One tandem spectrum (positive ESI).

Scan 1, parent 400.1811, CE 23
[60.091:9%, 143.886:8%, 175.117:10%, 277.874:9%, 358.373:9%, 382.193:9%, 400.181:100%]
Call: Best ion formula, uncertain: C21H28NaO6+. What was isolated is the M+1 isotope of that ion. The spectrum may be mixed. RT = 3.8 min

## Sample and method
Source: Homo sapiens
Mass spectrometer: Thermo Orbitrap Exploris 240
Preparation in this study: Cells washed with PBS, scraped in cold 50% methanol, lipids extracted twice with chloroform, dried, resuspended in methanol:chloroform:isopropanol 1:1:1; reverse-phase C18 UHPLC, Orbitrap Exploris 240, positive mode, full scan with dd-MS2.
Sample: treatment: mock infection; material: cultured fibroblast cells; time: 24 hours post infection; strain: HFF-hTERT fibroblasts; chromatography: Reversed phase; Phenomenex Kinetex C18 (100 x 2.1mm,2.6um)
Study: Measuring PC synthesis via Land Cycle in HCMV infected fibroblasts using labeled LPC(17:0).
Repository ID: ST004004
